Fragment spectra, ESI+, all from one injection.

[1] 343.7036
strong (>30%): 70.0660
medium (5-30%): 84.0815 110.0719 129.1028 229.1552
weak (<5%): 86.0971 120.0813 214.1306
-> Low-mass fragments fit 129.1028 C6H13N2O+, 110.0719 C5H8N3+, 84.0815 C5H10N+. No formula scored well. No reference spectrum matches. tR 0.8 min.

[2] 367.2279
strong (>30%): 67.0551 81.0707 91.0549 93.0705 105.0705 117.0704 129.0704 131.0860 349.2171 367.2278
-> Precursor loses H2O to 349.2171. Low-mass fragments fit 131.0860 C10H11+, 129.0704 C10H9+, 117.0704 C9H9+, 105.0705 C8H9+, 93.0705 C7H9+, 91.0549 C7H7+, 81.0707 C6H9+. No formula scored well. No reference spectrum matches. tR 3.5 min.

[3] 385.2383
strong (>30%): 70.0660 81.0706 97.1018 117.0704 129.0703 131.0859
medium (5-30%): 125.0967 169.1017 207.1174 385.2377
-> Low-mass fragments fit 169.1017 C13H13+, 131.0859 C10H11+, 129.0703 C10H9+, 125.0967 C8H13O+, 117.0704 C9H9+, 97.1018 C7H13+, 81.0706 C6H9+. No formula scored well. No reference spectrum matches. tR 3.5 min.

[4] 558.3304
strong (>30%): 70.0660 [C4H8N+] 263.1397 [C14H19N2O3+] 360.1927 [C19H26N3O4+]
medium (5-30%): 72.0817 [C4H10N+] 98.0607 [C5H8NO+] 126.0555 [C6H8NO2+] 171.1497 [C9H19N2O+] 195.1136 [C10H15N2O2+]
weak (<5%): 120.0814 199.1450
-> [M+H]+ of C29H43N5O6; a weak lead is CC(C)C(N)C(=O)NC(C(=O)N1CCCC1C(=O)N1CCCC1C(=O)NC(Cc1ccccc1)C(=O)O)C(C)C or something close to it. tR 3.6 min.
Candidates for C29H43N5O6 [M+H]+, with the chance of each: CC(C)C(N)C(=O)NC(C(=O)N1CCCC1C(=O)N1CCCC1C(=O)NC(Cc1ccccc1)C(=O)O)C(C)C (0.46) | something else (0.54)

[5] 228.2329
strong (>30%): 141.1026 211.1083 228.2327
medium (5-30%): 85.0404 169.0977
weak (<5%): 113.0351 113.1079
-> Tentative composition C14H30NO+. The call may need more than this one scan. Much of the strong signal is not assigned to this ion. tR 3.6 min.

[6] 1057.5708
strong (>30%): 87.0561 [C3H7N2O+] 136.0762 [C8H10NO+] 167.0820 [C8H11N2O2+] 198.2223 [C13H28N+] 212.1035 [C9H14N3O3+] 285.2543 [C16H33N2O2+]
medium (5-30%): 156.0772 [C6H10N3O2+] 233.0925 [C12H13N2O3+] 267.2440 [C16H31N2O+] 281.1252 [C12H17N4O4+]
-> [M+H]+ of C49H76N12O14; a weak lead is C-15 iturin A, CCC(C)CCCCCCCCC1CC(=O)NC(CC(N)=O)C(=O)NC(Cc2ccc(O)cc2)C(=O)NC(CC(N)=O)C(=O)NC(CCC(N)=O)C(=O)N2CCCC2C(=O)NC(CC(N)=O)C(=O)NC(CO)C(=O)N1 or something close to it. tR 3.6 min.
Candidates for C49H76N12O14 [M+H]+, with the chance of each: Iturin A-4, CC(C)CCCCCCCCCC1CC(O)=NC(CC(N)=O)C(O)=NC(Cc2ccc(O)cc2)C(O)=NC(CC(N)=O)C(O)=NC(CCC(N)=O)C(=O)N2CCCC2C(O)=NC(CC(N)=O)C(O)=NC(CO)C(O)=N1 (0.16) | C-15 iturin A, CCC(C)CCCCCCCCC1CC(=O)NC(CC(N)=O)C(=O)NC(Cc2ccc(O)cc2)C(=O)NC(CC(N)=O)C(=O)NC(CCC(N)=O)C(=O)N2CCCC2C(=O)NC(CC(N)=O)C(=O)NC(CO)C(=O)N1 (0.06) | something else (0.78)

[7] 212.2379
strong (>30%): 55.0552 [C4H7+] 69.0708 [C5H9+] 70.0660 [C4H8N+] 83.0863 [C6H11+] 97.1019 [C7H13+] 142.1059 212.2378 [precursor]
medium (5-30%): 86.0972 [C5H12N+] 141.1026 184.1531
-> Ion C14H30N+, likely [M+H]+ of C14H29N; structure open. tR 3.6 min.

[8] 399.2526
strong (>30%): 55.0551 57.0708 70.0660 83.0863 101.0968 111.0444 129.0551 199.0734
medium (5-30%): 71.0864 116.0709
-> Low-mass fragments fit 129.0551 C6H9O3+, 116.0709 C5H10NO2+, 111.0444 C6H7O2+, 101.0968 C6H13O+, 83.0863 C6H11+. No formula scored well. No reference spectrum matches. tR 3.6 min.

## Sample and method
Source: Pseudomonas fluorescens
Mass spectrometer: Q Exactive
Preparation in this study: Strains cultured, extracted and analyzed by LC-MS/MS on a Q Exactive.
This injection: strain: FW300-N2E3
Dataset: Tiny Earth JGI strains Batch 1
Tags: Tiny Earth, JGI, Antibiotic Discovery
